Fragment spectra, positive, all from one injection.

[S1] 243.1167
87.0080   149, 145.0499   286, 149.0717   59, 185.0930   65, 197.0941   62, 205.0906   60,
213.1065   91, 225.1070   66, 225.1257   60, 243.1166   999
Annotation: Precursor loses H2O to 225.1070, CH2O to 213.1065. RT = 0.9 min

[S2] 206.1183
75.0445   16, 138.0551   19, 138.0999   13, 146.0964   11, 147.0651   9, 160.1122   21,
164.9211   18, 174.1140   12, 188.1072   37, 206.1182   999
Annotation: Best ion formula, uncertain: C12H16NO2+. Confidence 0.82. RT = 0.7 min.
Peak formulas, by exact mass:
- 75.0445: C3H7O2+
- 138.0551: C7H8NO2+
- 146.0964: C10H12N+
- 160.1122: C11H14N+
- 188.1072: C12H14NO+
- 206.1182: C12H16NO2+ precursor

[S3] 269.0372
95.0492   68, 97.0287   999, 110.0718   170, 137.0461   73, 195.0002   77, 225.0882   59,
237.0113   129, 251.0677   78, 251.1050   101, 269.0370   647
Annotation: Tentative formulas, best first: C16H10ClO2+ (52% of fragment height). Precursor loses CH4O to 237.0113. RT = 0.9 min

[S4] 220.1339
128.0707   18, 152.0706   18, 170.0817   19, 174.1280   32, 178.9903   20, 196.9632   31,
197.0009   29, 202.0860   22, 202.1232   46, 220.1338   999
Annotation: Best ion formula, uncertain: C13H18NO2+. RT = 0.8 min

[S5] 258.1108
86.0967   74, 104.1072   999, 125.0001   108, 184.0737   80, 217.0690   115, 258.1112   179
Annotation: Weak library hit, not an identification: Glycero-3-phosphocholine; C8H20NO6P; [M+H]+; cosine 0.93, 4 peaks. Tentative formulas, best first: C8H21NO6P+ (73% of fragment height). Low-mass fragments fit 104.1072 C5H14NO+, 86.0967 C5H12N+. RT = 0.6 min

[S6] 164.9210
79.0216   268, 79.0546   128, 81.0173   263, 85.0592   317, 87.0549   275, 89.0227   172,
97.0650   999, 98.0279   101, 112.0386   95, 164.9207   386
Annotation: No confident match or formula. RT = 0.7 min

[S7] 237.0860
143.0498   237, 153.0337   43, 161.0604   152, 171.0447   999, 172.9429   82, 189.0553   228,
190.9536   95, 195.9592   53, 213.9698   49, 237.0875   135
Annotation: Likely calcium adduct ion: CaC11H19NS+. Confidence 0.50. RT = 0.8 min

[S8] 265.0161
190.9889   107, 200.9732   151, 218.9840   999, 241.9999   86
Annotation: Likely metal adduct ion. Confidence 0.66. RT = 0.6 min

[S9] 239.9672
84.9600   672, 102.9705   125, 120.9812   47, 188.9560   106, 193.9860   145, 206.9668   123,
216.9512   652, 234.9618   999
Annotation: Likely inorganic or metal-containing ion. Confidence 0.80. RT = 0.6 min

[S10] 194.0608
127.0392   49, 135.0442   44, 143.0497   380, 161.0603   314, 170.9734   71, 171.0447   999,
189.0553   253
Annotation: Likely calcium adduct ion: CaC7H12N3O+. Confidence 0.75. RT = 0.8 min

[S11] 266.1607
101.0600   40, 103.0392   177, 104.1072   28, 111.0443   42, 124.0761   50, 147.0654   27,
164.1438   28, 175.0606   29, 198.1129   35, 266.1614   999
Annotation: Tentative formulas, best first: C11H24NO6+ (70% of fragment height). Precursor loses C6H10O5 to 104.1072. Low-mass fragments fit 147.0654 C6H11O4+, 104.1072 C5H14NO+, 103.0392 C4H7O3+, 101.0600 C5H9O2+. RT = 0.7 min

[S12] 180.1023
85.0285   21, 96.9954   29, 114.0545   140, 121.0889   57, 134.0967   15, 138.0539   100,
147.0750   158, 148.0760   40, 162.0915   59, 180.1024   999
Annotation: Likely formula C10H13NO2 ([M+H]+, ion C10H14NO2+). RT = 0.8 min

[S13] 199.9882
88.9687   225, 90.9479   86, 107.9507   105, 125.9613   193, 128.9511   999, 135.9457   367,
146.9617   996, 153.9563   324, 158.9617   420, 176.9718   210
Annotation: Likely inorganic or metal-containing ion. Confidence 0.80. RT = 0.5 min

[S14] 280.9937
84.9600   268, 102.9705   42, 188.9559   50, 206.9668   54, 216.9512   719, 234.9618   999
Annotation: Likely inorganic or metal-containing ion. Confidence 0.80. RT = 0.6 min

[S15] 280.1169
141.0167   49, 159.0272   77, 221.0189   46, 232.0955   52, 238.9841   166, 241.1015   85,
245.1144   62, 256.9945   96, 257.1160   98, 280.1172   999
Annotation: No annotation. RT = 0.8 min

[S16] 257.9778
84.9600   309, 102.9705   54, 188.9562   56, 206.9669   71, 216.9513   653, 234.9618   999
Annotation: Likely inorganic or metal-containing ion. Confidence 0.80. RT = 0.6 min

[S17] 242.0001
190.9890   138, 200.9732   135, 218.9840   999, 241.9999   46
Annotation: Likely inorganic or metal-containing ion. Confidence 0.80. RT = 0.6 min

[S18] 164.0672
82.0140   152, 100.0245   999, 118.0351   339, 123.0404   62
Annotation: Likely magnesium adduct ion: MgC6H10N3O+. Confidence 0.56. RT = 0.6 min

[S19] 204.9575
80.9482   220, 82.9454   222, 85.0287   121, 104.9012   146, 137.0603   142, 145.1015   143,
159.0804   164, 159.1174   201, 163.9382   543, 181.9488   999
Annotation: Likely inorganic or metal-containing ion. This scan alone may not settle the call. Confidence 0.78. RT = 0.6 min

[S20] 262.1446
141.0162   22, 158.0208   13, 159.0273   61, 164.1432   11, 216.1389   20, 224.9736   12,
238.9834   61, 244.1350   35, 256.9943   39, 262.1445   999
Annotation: The ion is C15H20NO3+. This scan alone may not settle the call. RT = 0.7 min

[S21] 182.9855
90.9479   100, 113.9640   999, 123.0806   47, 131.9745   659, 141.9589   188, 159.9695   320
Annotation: Likely iron adduct ion: FeC5H7N2O2+. This scan alone may not settle the call. Confidence 0.92. RT = 0.5 min

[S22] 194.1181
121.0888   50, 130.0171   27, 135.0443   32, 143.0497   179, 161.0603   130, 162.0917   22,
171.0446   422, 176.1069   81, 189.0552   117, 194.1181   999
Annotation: The ion is C11H16NO2+. This scan alone may not settle the call. RT = 0.7 min

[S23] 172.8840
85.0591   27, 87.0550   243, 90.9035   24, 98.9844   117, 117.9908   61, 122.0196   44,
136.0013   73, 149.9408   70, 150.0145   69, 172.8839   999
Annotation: Unknown. RT = 0.7 min

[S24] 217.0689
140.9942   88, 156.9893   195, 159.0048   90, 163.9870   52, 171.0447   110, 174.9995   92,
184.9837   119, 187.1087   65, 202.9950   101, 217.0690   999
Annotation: Best ion formula, uncertain: C7H14NaO6+. This scan alone may not settle the call. RT = 0.8 min

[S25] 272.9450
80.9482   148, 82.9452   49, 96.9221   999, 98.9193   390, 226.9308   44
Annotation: Likely inorganic or metal-containing ion. Confidence 0.80. RT = 0.6 min

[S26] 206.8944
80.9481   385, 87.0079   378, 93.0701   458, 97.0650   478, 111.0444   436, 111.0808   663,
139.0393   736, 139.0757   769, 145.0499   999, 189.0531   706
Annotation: Likely salt cluster ion: CHO2Cl2Na4+. This scan alone may not settle the call. Confidence 0.92. RT = 0.6 min

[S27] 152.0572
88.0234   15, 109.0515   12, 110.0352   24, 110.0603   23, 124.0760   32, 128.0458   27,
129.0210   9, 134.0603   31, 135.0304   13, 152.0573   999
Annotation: The ion is C5H6N5O+. RT = 0.9 min

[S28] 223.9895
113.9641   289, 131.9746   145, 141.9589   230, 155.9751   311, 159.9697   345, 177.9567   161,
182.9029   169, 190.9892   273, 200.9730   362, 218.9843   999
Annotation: Likely inorganic or metal-containing ion. Confidence 0.80. RT = 0.6 min

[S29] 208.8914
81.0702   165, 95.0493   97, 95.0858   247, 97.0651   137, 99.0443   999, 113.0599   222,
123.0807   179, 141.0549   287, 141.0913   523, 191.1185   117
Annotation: Not annotated. RT = 0.7 min

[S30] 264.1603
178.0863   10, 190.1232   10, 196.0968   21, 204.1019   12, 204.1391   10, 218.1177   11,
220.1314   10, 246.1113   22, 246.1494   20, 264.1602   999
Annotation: Precursor loses H2O to 246.1494, C2H6O to 218.1177, C2H4O2 to 204.1391, C5H8 to 196.0968. RT = 0.7 min

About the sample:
Source given for the study: environmental samples
Acquired on: Q Exactive
Study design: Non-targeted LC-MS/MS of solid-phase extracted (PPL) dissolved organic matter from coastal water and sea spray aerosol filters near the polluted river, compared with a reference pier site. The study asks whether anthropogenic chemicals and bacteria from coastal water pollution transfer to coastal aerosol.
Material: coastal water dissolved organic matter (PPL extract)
Project: IB Spray-Bio-DOM 2019 - Non-targted Metabolomics from Seaspray-Aerosol and River and Ocean DOM
Tags: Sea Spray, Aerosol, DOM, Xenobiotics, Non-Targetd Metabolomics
